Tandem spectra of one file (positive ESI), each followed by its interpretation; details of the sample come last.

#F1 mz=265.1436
- (123.043,100) "C7H7O2+ (C8H14O2 lost)"
- (177.055,77) "C10H9O3+ (C5H12O lost)"
- (145.029,65) "C9H5O2+ (C6H16O2 lost)"
- (222.114,30)
- (119.085,22) "C9H11+ (C6H10O4 lost)"
- (117.033,22) "C8H5O+ (C7H16O3 lost)"
- (105.070,16) "C8H9+ (C7H12O4 lost)"
- (149.058,16)
- (112.112,15)
- (159.081,13) "C11H11O+ (C4H10O3 lost)"
Assignment: Ion formula probably C15H21O4+. Confidence 0.74. Retention 1.9 min.

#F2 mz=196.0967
- (149.106,100)
- (154.086,53) "C8H12NO2+ (C2H2O lost)"
- (126.091,50) "C7H12NO+ (C3H2O2 lost)"
- (150.091,41) "C9H12NO+ (CH2O2 lost)"
- (122.096,29) "C8H12N+ (C2H2O3 lost)"
- (147.092,26)
- (135.090,22)
- (124.076,21) "C7H10NO+ (C3H4O2 lost)"
- (136.074,19)
- (196.094,19) "precursor"
Assignment: Ion formula probably C10H14NO3+. Confidence 0.89. Retention 1.6 min.

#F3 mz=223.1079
- (221.128,100)
- (146.083,92) "C9H10N2+•"
- (132.045,66) "C8H6NO+ (C3H9NO2 lost)"
- (130.065,54) "C9H8N+ (C2H7NO3 lost)"
- (158.060,51) "C10H8NO+ (CH7NO2 lost)"
- (135.090,38) "C8H11N2+ (C3H4O3 lost)"
- (223.108,36) "precursor"
- (159.091,31) "C10H11N2+ (CH2O2 + H2O lost)"
- (121.075,31) "C7H9N2+ (C4H6O3 lost)"
- (163.123,29)
Assignment: Likely formula C11H14N2O3 ([M+H]+, ion C11H15N2O3+). Confidence 0.75. Retention 0.6 min.

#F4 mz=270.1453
- (163.086,100) "C9H11N2O+ (C3H9NO3 lost)"
- (135.092,83) "C8H11N2+ (C4H9NO4 lost)"
- (151.086,56) "C8H11N2O+ (C4H9NO3 lost)"
- (133.076,52) "C8H9N2+ (C4H11NO4 lost)"
- (199.107,50) "C9H15N2O3+ (C3H5NO lost)"
- (121.075,42) "C7H9N2+ (C5H11NO4 lost)"
- (109.076,39) "C6H9N2+ (C6H11NO4 lost)"
- (251.140,32)
- (145.075,29) "C9H9N2+ (C3H11NO4 lost)"
- (178.097,27) "C9H12N3O+ (C3H8O3 lost)"
Assignment: Likely formula C12H19N3O4 ([M+H]+, ion C12H20N3O4+). Confidence 0.75. Retention 0.5 min.

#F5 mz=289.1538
- (170.097,100) "C12H12N+ (C4H9NO3 lost)"
- (216.104,33)
- (168.081,28) "C12H10N+ (C4H11NO3 lost)"
- (151.087,25) "C8H11N2O+ (C8H10O2 lost)"
- (180.081,22) "C13H10N+ (C3H11NO3 lost)"
- (121.064,21) "C8H9O+ (C8H12N2O2 lost)"
- (289.152,17)
- (171.096,17)
- (226.084,16)
- (210.091,16) "C14H12NO+ (C2H9NO2 lost)"
Assignment: Likely formula C16H20N2O3 ([M+H]+, ion C16H21N2O3+). Confidence 0.78. Retention 2.4 min.

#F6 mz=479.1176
- (317.064,100) "C16H13O7+ (C6H10O5 lost)"
- (177.018,72) "C9H5O4+"
- (318.067,20)
- (167.032,15)
- (477.237,10)
- (178.021,9)
- (477.187,7)
- (147.044,6) "C9H7O2+"
- (139.034,6)
- (329.152,5)
Assignment: Composition C22H23O12+; not identified further. A better scan would help confirm this. Confidence 0.92. Retention 2.6 min.

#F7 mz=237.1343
- (150.055,100) "C8H8NO2+ (C3H9N3 lost)"
- (177.101,87) "C10H13N2O+ (CH4N2O lost)"
- (178.086,59) "C10H12NO2+ (CH5N3 lost)"
- (149.070,47) "C8H9N2O+ (C3H8N2O lost)"
- (140.033,37) "C4H4N4O2+•"
- (190.086,36)
- (112.039,34) "C5H6NO2+ (C6H11N3 lost)"
- (94.029,14) "C5H4NO+ (C6H13N3O lost)"
- (134.059,11) "C8H8NO+ (C3H9N3O lost)"
- (151.122,11) "C9H15N2+ (C2H2N2O2 lost)"
Assignment: Ion formula probably C11H17N4O2+. The call may need more than this one scan. Confidence 0.58. Retention 1.5 min.

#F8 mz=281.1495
- (279.133,100)
- (175.086,81) "C10H11N2O+ (C4H10O3 lost)"
- (133.076,72) "C8H9N2+ (C6H12O4 lost)"
- (136.075,71) "C8H10NO+ (C6H11NO3 lost)"
- (281.148,50) "precursor"
- (193.097,39) "C10H13N2O2+ (C4H8O2 lost)"
- (149.108,35) "C9H13N2+ (C5H8O4 lost)"
- (154.084,24)
- (147.091,23) "C9H11N2+ (C5H10O4 lost)"
- (177.101,21) "C10H13N2O+ (C4H8O3 lost)"
Assignment: Ion formula probably C14H21N2O4+. Confidence 0.75. Retention 0.6 min.

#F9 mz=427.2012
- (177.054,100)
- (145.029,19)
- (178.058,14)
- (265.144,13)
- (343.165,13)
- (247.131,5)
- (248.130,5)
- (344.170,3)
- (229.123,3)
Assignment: Tentative formulas, best first: C19H31N4O5S+, score 0.19; C20H32N2O6P+, score 0.11. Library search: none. Retention 1.9 min.

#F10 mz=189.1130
- (189.113,100) "precursor"
- (146.072,36)
- (109.076,28) "C6H9N2+ (C4H4N2 lost)"
- (108.068,26) "C6H8N2+•"
- (145.075,23) "C9H9N2+ (CH4N2 lost)"
- (81.046,22) "C4H5N2+ (C6H8N2 lost)"
- (121.074,16)
- (147.093,14) "C9H11N2+ (CH2N2 lost)"
- (95.063,12)
- (172.088,12) "C10H10N3+ (NH3 lost)"
Assignment: Likely formula C10H12N4 ([M+H]+, ion C10H13N4+). Confidence 0.72. Retention 0.6 min.

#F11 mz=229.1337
- (121.065,100) "C8H9O+ (C6H8N2 lost)"
- (137.108,23) "C8H13N2+ (C6H4O lost)"
- (103.055,15) "C8H7+ (C6H10N2O lost)"
- (123.092,15) "C7H11N2+ (C7H6O lost)"
- (91.055,14) "C7H7+ (C7H10N2O lost)"
- (93.069,12) "C7H9+ (C7H8N2O lost)"
- (149.071,12) "C8H9N2O+ (C6H8 lost)"
- (109.077,12) "C6H9N2+ (C8H8O lost)"
- (122.065,11)
- (181.135,10)
Assignment: Likely formula C14H16N2O ([M+H]+, ion C14H17N2O+). Confidence 0.80. Retention 0.7 min.

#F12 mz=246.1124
- (107.050,100) "C7H7O+ (C7H9NO2 lost)"
- (156.079,42) "C11H10N+ (C3H6O3 lost)"
- (173.109,14)
- (122.060,14) "C7H8NO+ (C7H8O2 lost)"
- (132.078,13)
- (129.069,11) "C10H9+ (C4H7NO3 lost)"
- (130.068,11)
- (108.052,10)
- (159.090,10)
- (157.083,8)
Assignment: Ion formula probably C14H16NO3+. A better scan would help confirm this. Confidence 0.84. Retention 1.5 min.

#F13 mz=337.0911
- (163.038,100) "C9H7O3+ (C7H10O5 lost)"
- (207.112,30)
- (161.106,16)
- (276.137,14)
- (135.045,13)
- (145.029,13) "C9H5O2+ (C7H12O6 lost)"
- (191.118,11)
- (164.044,9)
- (335.189,9)
- (189.102,8)
Assignment: Likely formula C16H16O8 ([M+H]+, ion C16H17O8+). Class: Cinnamic acids and derivatives. Confidence 0.90. Retention 2.1 min.
Possible structures (probability): Chlorogenic Acid, O=C(C=Cc1ccc(O)c(O)c1)OC1CC(O)(C(=O)O)CC(O)C1O as [M+H-H2O]+: 7%; O=C(C=Cc1ccc(O)c(O)c1)OC1C(O)CC2CC1(O)C(=O)O2 as [M+H]+: 3%; other: 90%

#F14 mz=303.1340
- (195.091,100) "C13H11N2+ (C3H8O4 lost)"
- (285.119,22)
- (196.095,11)
- (207.092,9) "C14H11N2+ (C2H8O4 lost)"
- (219.111,8) "C12H15N2O2+ (C4H4O2 lost)"
- (182.082,8) "C9H12NO3+ (C7H7NO lost)"
- (303.135,7) "precursor"
- (224.094,7)
- (216.111,7)
- (194.080,6) "C10H12NO3+ (C6H7NO lost)"
Assignment: Ion formula probably C16H19N2O4+. Confidence 0.61. Retention 2.3 min.

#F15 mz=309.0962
- (163.039,100) "C9H7O3+ (C6H10O4 lost)"
- (135.044,35) "C8H7O2+ (C7H10O5 lost)"
- (145.028,15) "C9H5O2+ (C6H12O5 lost)"
- (164.041,9)
- (208.096,9)
- (236.091,9)
- (117.034,8) "C8H5O+ (C7H12O6 lost)"
- (136.048,3)
- (260.090,3)
- (251.175,3)
Assignment: Ion formula probably C15H17O7+. A better scan would help confirm this. Confidence 0.80. Retention 2.6 min.

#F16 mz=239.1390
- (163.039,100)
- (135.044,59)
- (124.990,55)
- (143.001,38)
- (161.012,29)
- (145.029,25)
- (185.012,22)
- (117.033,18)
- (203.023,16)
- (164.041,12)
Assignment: Probably not a sample metabolite as such: calcium adduct ion, CaC6H23N4O3+. Confidence 0.55. Retention 2.2 min.

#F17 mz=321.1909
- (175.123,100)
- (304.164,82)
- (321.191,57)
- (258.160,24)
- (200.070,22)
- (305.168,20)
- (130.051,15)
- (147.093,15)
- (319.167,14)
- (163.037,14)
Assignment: Neutral losses: NH3 to 304.164. Tentative formulas, best first: C16H25N4O3+, score 0.86. The first would be C16H24N4O3 as [M+H]+. If C16H25N4O3+: main product ions: 304.164 C16H22N3O3+, 258.160 C15H20N3O+, 175.123 C11H15N2+, 130.051 C5H8NO3+. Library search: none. Retention 1.4 min.

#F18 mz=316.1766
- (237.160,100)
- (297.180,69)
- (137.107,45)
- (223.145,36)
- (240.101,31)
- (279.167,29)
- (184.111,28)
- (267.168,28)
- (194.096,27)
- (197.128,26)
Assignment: Small ions: 137.107 C8H13N2+. No formula scored well. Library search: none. Retention 1.1 min.

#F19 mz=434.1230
- (184.043,100) "C8H10NO2S+"
- (287.070,81) "C11H15N2O5S+ (C5H9NO4 lost)"
- (231.043,61) "C8H11N2O4S+"
- (185.027,53) "C8H9O3S+"
- (127.039,51) "C6H7O3+"
- (163.039,44) "C9H7O3+"
- (162.023,38) "C5H8NO3S+"
- (251.139,34) "C13H19N2O3+ (C3H5NO6S lost)"
- (202.052,32) "C8H12NO3S+"
- (203.049,32)
Assignment: Likely formula C16H23N3O9S ([M+H]+, ion C16H24N3O9S+). Class: Carboxylic acids and derivatives. Confidence 0.75. Retention 0.8 min.

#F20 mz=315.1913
- (315.191,100) "precursor"
- (237.160,43) "C13H21N2O2+ (C2H6O3 lost)"
- (297.183,37) "C15H25N2O4+ (H2O lost)"
- (121.066,30) "C8H9O+ (C7H18N2O4 lost)"
- (223.143,27) "C12H19N2O2+ (C3H8O3 lost)"
- (137.107,26) "C8H13N2+ (C7H14O5 lost)"
- (236.093,21)
- (149.106,18) "C9H13N2+ (C6H14O5 lost)"
- (267.166,18)
- (179.115,18)
Assignment: Likely formula C15H26N2O5 ([M+H]+, ion C15H27N2O5+). Confidence 0.73. Retention 1.1 min.

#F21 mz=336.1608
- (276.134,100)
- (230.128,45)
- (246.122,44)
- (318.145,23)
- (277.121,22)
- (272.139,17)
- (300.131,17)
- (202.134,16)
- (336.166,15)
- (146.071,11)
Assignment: Probably not a sample metabolite as such: calcium adduct ion, CaC17H28O4+. Confidence 0.67. Retention 2.3 min.

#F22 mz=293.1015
- (147.044,100) "C9H7O2+ (C6H10O4 lost)"
- (119.049,31) "C8H7O+ (C7H10O5 lost)"
- (148.047,11)
- (91.055,5) "C7H7+"
- (259.156,4)
- (164.080,4)
- (189.138,3)
Assignment: Ion formula probably C15H17O6+. May be an in-source fragment. Confidence 0.83. Retention 1.5 min.

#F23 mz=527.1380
- (167.033,100) "C8H7O4+"
- (347.076,30) "C17H15O8+ (C6H12O6 lost)"
- (288.062,18) "C15H12O6+•"
- (165.017,15) "C8H5O4+"
- (315.049,9) "C16H11O7+"
- (168.037,9)
- (348.077,6)
- (317.066,5) "C16H13O7+"
- (333.063,5)
- (163.038,5) "C9H7O3+"
Assignment: Likely formula C23H26O14 ([M+H]+, ion C23H27O14+). Confidence 0.88. Retention 2.5 min.

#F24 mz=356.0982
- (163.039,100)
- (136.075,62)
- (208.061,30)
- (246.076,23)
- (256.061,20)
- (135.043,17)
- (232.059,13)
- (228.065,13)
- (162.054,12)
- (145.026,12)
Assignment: Reads as metal adduct ion. Confidence 0.50. Retention 1.1 min.

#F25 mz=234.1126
- (163.039,100) "C9H7O3+ (C4H9N lost)"
- (135.044,30) "C8H7O2+ (C5H9NO lost)"
- (145.028,20) "C9H5O2+ (C4H11NO lost)"
- (148.112,12) "C10H14N+ (C3H2O3 lost)"
- (117.035,11)
- (164.042,7)
- (234.114,6) "precursor"
- (175.123,4)
- (89.040,3)
- (147.092,3)
Assignment: Ion formula probably C13H16NO3+. Class: Cinnamic acids and derivatives. Confidence 0.69. Retention 0.7 min.
Possible structures (probability): 3-(3,4-dihydroxyphenyl)-1-pyrrolidin-1-ylprop-2-en-1-one, O=C(C=Cc1ccc(O)c(O)c1)N1CCCC1 as [M+H]+: 14%; CC(C)(O)CNC(=O)C=Cc1ccc(O)c(O)c1 as [M+H-H2O]+ (in silico): 6%; other: 80%

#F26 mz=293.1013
- (147.043,100) "C9H7O2+ (C6H10O4 lost)"
- (119.048,30) "C8H7O+ (C7H10O5 lost)"
- (163.038,21) "C9H7O3+ (C6H10O3 lost)"
- (187.122,13)
- (291.173,12)
- (148.048,10)
- (124.111,9)
- (209.129,7)
- (232.145,7)
- (91.054,7) "C7H7+"
Assignment: Likely formula C15H16O6 ([M+H]+, ion C15H17O6+). Confidence 0.81. Retention 2.8 min.

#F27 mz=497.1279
- (167.033,100) "C8H7O4+"
- (315.049,39) "C16H11O7+ (C6H14O6 lost)"
- (163.038,19) "C9H7O3+"
- (177.054,16) "C10H9O3+"
- (495.215,11)
- (333.056,8)
- (165.016,8)
- (197.043,8) "C9H9O5+"
- (168.038,6)
- (365.176,6)
Assignment: Ion formula probably C22H25O13+. Confidence 0.54. Retention 2.6 min.

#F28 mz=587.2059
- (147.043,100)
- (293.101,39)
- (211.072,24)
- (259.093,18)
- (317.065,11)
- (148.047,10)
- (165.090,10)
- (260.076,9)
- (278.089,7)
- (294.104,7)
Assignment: Tentative formulas, best first: C25H35N2O14+, score 0.09. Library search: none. Retention 2.8 min.

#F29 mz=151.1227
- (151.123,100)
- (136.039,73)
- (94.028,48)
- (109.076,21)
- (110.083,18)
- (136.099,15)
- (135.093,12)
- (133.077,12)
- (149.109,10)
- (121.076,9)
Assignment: Likely formula C9H14N2 ([M+H]+, ion C9H15N2+). Retention 0.8 min.

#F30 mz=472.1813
- (163.038,100) "C9H7O3+"
- (118.086,37) "C5H12NO2+"
- (164.042,11)
- (116.071,7) "C5H10NO2+"
- (145.028,5) "C9H5O2+"
- (135.041,5)
- (72.083,4)
- (470.226,4)
Assignment: Likely formula C21H29NO11 ([M+H]+, ion C21H30NO11+). Confidence 0.84. Retention 2.1 min.

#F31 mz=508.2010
- (137.059,100) "C8H9O2+"
- (179.070,36) "C10H11O3+"
- (163.038,27) "C9H7O3+"
- (506.209,19)
- (145.049,16) "C6H9O4+"
- (127.038,16) "C6H7O3+"
- (505.216,12)
- (97.029,11) "C5H5O2+"
- (138.060,11)
- (346.094,10)
Assignment: Likely formula C21H30O13 ([M+NH4]+, ion C21H34NO13+). Confidence 0.79. Retention 2.5 min.

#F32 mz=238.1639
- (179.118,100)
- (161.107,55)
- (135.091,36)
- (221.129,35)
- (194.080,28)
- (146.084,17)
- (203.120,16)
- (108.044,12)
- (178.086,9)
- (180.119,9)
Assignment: No formula scored well. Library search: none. Retention 0.8 min.

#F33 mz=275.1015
- (123.043,100) "C7H7O2+ (C7H8N2O2 lost)"
- (186.091,47) "C12H12NO+ (C2H3NO3 lost)"
- (147.043,31) "C9H7O2+ (C5H8N2O2 lost)"
- (119.049,29) "C8H7O+ (C6H8N2O3 lost)"
- (147.091,23) "C9H11N2+ (C5H4O4 lost)"
- (165.053,19) "C9H9O3+ (C5H6N2O lost)"
- (107.049,16) "C7H7O+ (C7H8N2O3 lost)"
- (232.096,15) "C13H14NO3+ (HNCO lost)"
- (146.060,15) "C9H8NO+ (C5H7NO3 lost)"
- (144.081,15) "C10H10N+ (C4H5NO4 lost)"
Assignment: Ion formula probably C14H15N2O4+. Confidence 0.67. Retention 2.5 min.

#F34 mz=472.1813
- (222.112,100) "C12H16NO3+"
- (223.115,10)
- (165.054,9) "C9H9O3+"
- (236.128,9) "C13H18NO3+"
- (123.044,8) "C7H7O2+"
- (147.043,5) "C9H7O2+"
- (293.186,5)
- (457.233,4)
Assignment: Composition C21H30NO11+; not identified further. A better scan would help confirm this. Confidence 0.93. Retention 2.7 min.

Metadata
Species: Solanum tuberosum
MS platform: maXis
Preparation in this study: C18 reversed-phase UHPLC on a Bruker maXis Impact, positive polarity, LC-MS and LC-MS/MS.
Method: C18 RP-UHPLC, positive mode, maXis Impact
Project: Food potato 2018
Accession: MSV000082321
